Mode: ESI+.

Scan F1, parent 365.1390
81.071	101 C6H9+;
95.087	154 C7H11+;
105.072	160 C8H9+;
107.087	166 C8H11+;
109.103	142 C8H13+;
131.087	138 C10H11+;
133.101	201 C10H13+;
145.102	544 C11H13+;
147.118	306 C11H15+;
157.103	123 C12H13+;
159.119	473 C12H15+;
161.134	114;
173.135	153;
365.139	1000 precursor
Result: Best ion formula, uncertain: C22H21O5+. (p = 0.64). tR 8.8 min.

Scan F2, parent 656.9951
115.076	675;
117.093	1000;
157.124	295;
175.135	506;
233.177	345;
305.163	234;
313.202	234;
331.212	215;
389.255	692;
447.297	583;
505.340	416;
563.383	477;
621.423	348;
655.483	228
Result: By mass alone: 157.124 C9H17O2+, 117.093 C6H13O2+. tR 8.9 min.

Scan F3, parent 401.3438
95.086	264 C7H11+;
109.102	134 C8H13+;
123.118	140 C9H15+;
135.116	151 C10H15+;
137.096	106 C9H13O+;
147.119	165 C11H15+;
175.112	318 C12H15O+;
189.126	108 C13H17O+;
291.269	296 C20H35O+;
365.326	117;
383.334	320 C27H43O+ (loss of H2O);
384.332	107;
399.312	471;
401.343	1000 precursor
Result: The ion is C27H45O2+. A better scan would help confirm this. (p = 0.98). tR 9.0 min.

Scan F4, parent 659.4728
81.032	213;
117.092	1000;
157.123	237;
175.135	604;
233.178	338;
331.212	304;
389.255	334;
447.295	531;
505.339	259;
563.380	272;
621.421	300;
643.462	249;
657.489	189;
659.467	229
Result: Formula candidates: C36H67O10+ (78% of fragment height). tR 8.8 min.

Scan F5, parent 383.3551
67.057	82;
95.087	82 C7H11+;
109.103	1000 C8H13+;
129.051	56;
161.131	50 C12H17+;
381.330	168
Result: C24H47O3+; most likely C24H46O3 as [M+H]+. No structure assigned. (p = 0.80). tR 8.7 min.

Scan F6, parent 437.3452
107.086	75 C8H11+;
123.118	99 C9H15+;
135.119	132 C10H15+;
149.099	77;
161.136	67;
177.166	81 C13H21+;
189.165	123 C14H21+;
191.181	91 C14H23+;
233.192	133 C16H25O+;
235.171	99 C15H23O2+;
287.239	285 C20H31O+;
419.332	67 C30H43O+ (loss of H2O);
423.365	96;
437.345	1000 precursor
Result: The ion is C30H45O2+. A better scan would help confirm this. (p = 0.96). tR 8.9 min.
Possible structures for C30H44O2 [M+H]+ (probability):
- CC1CCC2(C)CCC3(C)C(=CC(=O)C4C5(C)C=CC(=O)C(C)(C)C5CCC43C)C2C1C (in silico), p=0.10
- CC1(C)CCC2(C)CCC3(C)C(=CC(=O)C4C5(C)C=CC(=O)C(C)(C)C5CCC43C)C2C1 (in silico), p=0.09
- none of these, p=0.81

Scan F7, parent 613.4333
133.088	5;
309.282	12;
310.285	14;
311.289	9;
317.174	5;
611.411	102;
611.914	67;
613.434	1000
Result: Best ion formula, uncertain: C32H62NaO9+. This ion alone may not settle the call. tR 8.5 min.

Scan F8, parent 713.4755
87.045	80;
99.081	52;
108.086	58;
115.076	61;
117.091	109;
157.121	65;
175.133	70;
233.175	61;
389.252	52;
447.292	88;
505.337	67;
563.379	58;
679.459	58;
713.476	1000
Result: By mass alone: 87.045 C4H7O2+. tR 9.4 min.

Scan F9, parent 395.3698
81.071	232 C6H9+;
95.087	233 C7H11+;
105.070	234 C8H9+;
109.103	222 C8H13+;
131.087	237 C10H11+;
133.102	530 C10H13+;
145.103	1000 C11H13+;
147.118	562 C11H15+;
157.101	318 C12H13+;
159.118	980 C12H15+;
161.135	268 C12H17+;
173.133	274 C13H17+;
199.150	206 C15H19+;
395.371	873 precursor
Result: C29H47+; most likely C29H50O2 as [M+H-2H2O]+. No structure assigned. Likely class: Steroids and steroid derivatives. (p = 0.90). tR 8.7 min.

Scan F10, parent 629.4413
97.066	106 C6H9O+;
99.082	92 C6H11O+;
115.077	1000 C6H11O2+;
117.092	103 C6H13O2+;
173.119	147 C9H17O3+;
267.015	153;
311.184	97;
325.202	220;
387.236	189;
445.278	127;
503.324	98;
626.373	87;
627.378	87;
627.448	187
Result: Best ion formula, uncertain: C36H62NaO7+. A better scan would help confirm this. (p = 0.70). tR 8.7 min.

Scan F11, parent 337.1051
69.071	199 C5H9+;
83.086	413 C6H11+;
93.070	229 C7H9+;
95.086	286 C7H11+;
97.102	504 C7H13+;
100.076	271;
109.102	266 C8H13+;
111.081	232 C7H11O+;
114.092	275;
121.101	212 C9H13+;
125.097	249 C8H13O+;
135.117	406 C10H15+;
149.132	238;
337.105	1000 precursor
Result: Best ion formula, uncertain: C18H18NaO5+. A better scan would help confirm this. (p = 0.83). tR 9.2 min.

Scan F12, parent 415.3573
95.086	131 C7H11+;
107.085	90 C8H11+;
109.103	89 C8H13+;
145.102	87 C11H13+;
147.116	87 C11H15+;
157.102	126 C12H13+;
159.118	141 C12H15+;
175.112	189 C12H15O+;
215.143	77 C15H19O+;
229.160	71 C16H21O+;
379.338	127 C28H43+ (loss of 2 H2O);
397.348	273 C28H45O+ (loss of H2O);
398.352	87;
415.358	1000 precursor
Result: C28H47O2+; most likely C28H46O2 as [M+H]+. No structure assigned. Likely class: Steroids and steroid derivatives. A better scan would help confirm this. (p = 0.78). tR 9.2 min.
Possible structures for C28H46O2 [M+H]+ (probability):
- 7-Ketocampesterol, CC(C)C(C)CCC(C)C1CCC2C3C(=O)C=C4CC(O)CCC4(C)C3CCC12C, p=0.16
- CCC(CCCC1CCC2C3C(=O)C=C4CC(O)CCC4(C)C3CCC12C)C(C)C, p=0.09
- CC(CCCC(C)(C)C)C1CCC2C3C(=O)C=C4CC(O)CCC4(C)C3CCC12C, p=0.06
- none of these, p=0.69

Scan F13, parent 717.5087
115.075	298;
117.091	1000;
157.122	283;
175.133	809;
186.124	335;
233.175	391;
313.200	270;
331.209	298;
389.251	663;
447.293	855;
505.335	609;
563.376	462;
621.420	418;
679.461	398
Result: Formula candidates: C46H69O6+ (91% of fragment height). tR 9.2 min.

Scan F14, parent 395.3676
81.071	242 C6H9+;
95.086	307 C7H11+;
105.070	282 C8H9+;
107.086	221 C8H11+;
109.101	235 C8H13+;
131.086	291 C10H11+;
133.101	504 C10H13+;
145.101	1000 C11H13+;
147.117	523 C11H15+;
157.101	281 C12H13+;
159.117	992 C12H15+;
173.133	245 C13H17+;
199.149	212 C15H19+;
395.368	697 precursor
Result: Best ion formula, uncertain: C29H47+. Likely class: Steroids and steroid derivatives. (p = 0.88). tR 9.3 min.
Possible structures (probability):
- Ikshusterol, CCC(CCC(C)C1CCC2C3C(O)C=C4CC(O)CCC4(C)C3CCC12C)C(C)C as [M+H-2H2O]+, p=0.19
- Stigmast-4-ene-3,6-diol, CCC(CCC(C)C1CCC2C3CC(O)C4=CC(O)CCC4(C)C3CCC12C)C(C)C as [M+H-2H2O]+, p=0.04
- CCC(CCC(C)C1CCC2C3C=CC4=CC=CCC4(C)C3CCC12C)C(C)C as [M+H]+, p=0.04
- none of these, p=0.73

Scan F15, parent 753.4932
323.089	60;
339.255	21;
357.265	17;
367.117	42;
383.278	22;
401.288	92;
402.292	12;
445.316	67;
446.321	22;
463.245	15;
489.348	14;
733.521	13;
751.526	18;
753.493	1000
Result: Formula candidates: C45H69O9+ (81% of fragment height). tR 8.7 min.

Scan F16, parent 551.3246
89.060	8;
133.088	11;
421.189	13 C25H26FN2O3+;
449.256	88;
450.259	21;
451.272	49;
452.273	13;
477.251	103 C29H34FN2O3+ (loss of C4H10O);
478.254	22;
493.249	12 C29H34FN2O4+ (loss of C4H10);
495.261	46 C29H36FN2O4+ (loss of C4H8);
496.268	11;
549.308	55;
551.325	1000 precursor
Result: C33H44FN2O4+; most likely C33H43FN2O4 as [M+H]+. No structure assigned. A better scan would help confirm this. (p = 0.70). tR 8.4 min.
Possible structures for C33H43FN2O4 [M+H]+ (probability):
- Cc1nc2c(cc(C3CCC(C)(C)CC3)n2C)c(-c2cc(F)c3c(c2C)CCCO3)c1C(OC(C)(C)C)C(=O)O, p=0.27
- none of these, p=0.73

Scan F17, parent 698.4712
115.075	90 C6H11O2+;
117.088	25;
133.087	30;
175.133	29 C9H19O3+;
177.114	20;
184.074	38;
185.118	22 C10H17O3+;
387.236	23;
389.257	18;
445.278	21;
447.294	22;
505.337	21;
695.472	26;
698.471	1000 precursor
Result: Tentatively the lipid PC 30:4 (C38H68NO8P, [M+H]+). A better scan would help confirm this. (p = 0.65). tR 9.2 min.

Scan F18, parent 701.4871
133.087	7 C6H13O3+;
309.281	13 C20H37O2+;
310.285	22;
311.288	11;
365.142	6;
687.482	7;
699.474	6;
701.487	1000 precursor
Result: [M+Na]+ of C36H70O11; a weak lead is CCCCCCCCC=CCCCCCCCC(=O)OCCOCCOCCOCCOCCOCCOCCOCCOCCO or something close to it. A better scan would help confirm this. (p = 0.54). tR 8.5 min.
Possible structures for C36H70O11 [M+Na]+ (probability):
- CCCCCCCCC=CCCCCCCCC(=O)OCCOCCOCCOCCOCCOCCOCCOCCOCCO, p=0.54
- none of these, p=0.46

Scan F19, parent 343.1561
95.049	31;
105.034	1000 C7H5O+;
106.038	51;
163.077	848 C10H11O2+;
164.080	109
Result: Tentatively Di(propylene glycol) dibenzoate, CC(COCC(C)OC(=O)c1ccccc1)OC(=O)c1ccccc1 (C20H22O5, [M+H]+). Likely class: Benzene and substituted derivatives. (p = 0.61). tR 8.9 min.
Possible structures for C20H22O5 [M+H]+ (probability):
- Di(propylene glycol) dibenzoate, CC(COCC(C)OC(=O)c1ccccc1)OC(=O)c1ccccc1, p=0.61
- 2-(2-benzoyloxypropoxy)propyl benzoate, CC(COC(=O)c1ccccc1)OCC(C)OC(=O)c1ccccc1, p=0.11
- 3-(3-benzoyloxypropoxy)propyl benzoate, O=C(OCCCOCCCOC(=O)c1ccccc1)c1ccccc1, p=0.10
- 2-(1-benzoyloxypropan-2-yloxy)propyl benzoate, CC(COC(=O)c1ccccc1)OC(C)COC(=O)c1ccccc1, p=0.09
- none of these, p=0.09

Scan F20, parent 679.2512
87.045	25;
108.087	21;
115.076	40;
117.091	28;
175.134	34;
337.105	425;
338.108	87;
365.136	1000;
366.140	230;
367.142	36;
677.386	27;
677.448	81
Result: Formula candidates: C40H39O10+ (85% of fragment height). tR 9.1 min.

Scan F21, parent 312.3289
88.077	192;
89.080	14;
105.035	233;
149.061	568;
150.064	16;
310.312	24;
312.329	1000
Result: The ion is C20H42NO+. A better scan would help confirm this. tR 8.9 min.

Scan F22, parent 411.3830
95.083	73;
105.069	66 C8H9+;
107.086	79 C8H11+;
109.101	1000 C8H13+;
119.085	83 C9H11+;
133.101	68 C10H13+;
147.117	81 C11H15+;
157.102	69;
159.117	285 C12H15+;
161.133	98 C12H17+;
173.133	77 C13H17+;
187.149	73 C14H19+;
199.150	79;
395.370	170
Result: C26H51O3+; most likely C26H50O3 as [M+H]+. No structure assigned. A better scan would help confirm this. (p = 0.87). tR 9.3 min.

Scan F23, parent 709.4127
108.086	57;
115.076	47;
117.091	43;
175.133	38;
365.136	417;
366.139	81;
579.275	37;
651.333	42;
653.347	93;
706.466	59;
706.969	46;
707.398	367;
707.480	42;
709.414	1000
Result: Formula candidates: C45H57O7+ (78% of fragment height). Neutral losses: C4H8 to 653.347. tR 9.3 min.

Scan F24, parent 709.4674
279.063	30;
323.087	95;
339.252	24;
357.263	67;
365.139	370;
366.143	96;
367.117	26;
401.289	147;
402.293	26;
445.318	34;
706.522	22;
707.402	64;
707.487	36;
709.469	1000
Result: Formula candidates: C43H65O8+ (74% of fragment height). tR 8.7 min.

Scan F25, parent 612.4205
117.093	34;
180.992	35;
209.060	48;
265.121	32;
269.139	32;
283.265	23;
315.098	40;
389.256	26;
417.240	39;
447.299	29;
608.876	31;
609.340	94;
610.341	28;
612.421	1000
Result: By mass alone: 117.093 C6H13O2+. tR 8.4 min.

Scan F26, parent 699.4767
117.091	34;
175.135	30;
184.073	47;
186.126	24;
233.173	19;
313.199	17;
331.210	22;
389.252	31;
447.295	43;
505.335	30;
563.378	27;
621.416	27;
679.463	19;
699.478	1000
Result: Tentatively the lipid PC 30:4 (C38H68NO8P, [M+H]+). The selected precursor is its M+1 isotope peak. (p = 0.51). tR 9.0 min.

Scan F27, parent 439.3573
109.101	31 C8H13+;
121.100	40 C9H13+;
123.118	43 C9H15+;
135.118	37 C10H15+;
137.133	66 C10H17+;
147.116	31 C11H15+;
149.095	43 C10H13O+;
161.132	30 C12H17+;
173.134	35 C13H17+;
233.153	44 C15H21O2+;
233.190	41 C16H25O+;
287.236	57 C20H31O+;
301.213	36;
439.358	1000 precursor
Result: C30H47O2+; most likely C30H46O2 as [M+H]+. No structure assigned. (p = 0.82). tR 9.1 min.
Possible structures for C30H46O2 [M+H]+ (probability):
- CC1(CO)CCC2(C)CCC3(C)C(=CC(=O)C4C5(C)CC=CC(C)(C)C5CCC43C)C2C1, p=0.06
- Olean-12-ene-3,11-dione, CC1(C)CCC2(C)CCC3(C)C(=CC(=O)C4C5(C)CCC(=O)C(C)(C)C5CCC43C)C2C1, p=0.06
- CC1CCC2(C)CCC3(C)C(=CC(=O)C4C5(C)CCC(=O)C(C)(C)C5CCC43C)C2C1C, p=0.05
- none of these, p=0.83

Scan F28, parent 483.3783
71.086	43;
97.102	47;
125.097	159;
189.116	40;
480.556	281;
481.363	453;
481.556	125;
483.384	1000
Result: Best ion formula, uncertain: C30H52NaO3+. A better scan would help confirm this. tR 8.6 min.

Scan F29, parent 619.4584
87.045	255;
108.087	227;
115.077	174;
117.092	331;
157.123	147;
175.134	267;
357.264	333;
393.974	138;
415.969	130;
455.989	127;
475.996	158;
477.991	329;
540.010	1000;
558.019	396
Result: By mass alone: 87.045 C4H7O2+. tR 8.6 min.

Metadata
Sample origin: Homo sapiens
Mass spectrometer: maXis
Preparation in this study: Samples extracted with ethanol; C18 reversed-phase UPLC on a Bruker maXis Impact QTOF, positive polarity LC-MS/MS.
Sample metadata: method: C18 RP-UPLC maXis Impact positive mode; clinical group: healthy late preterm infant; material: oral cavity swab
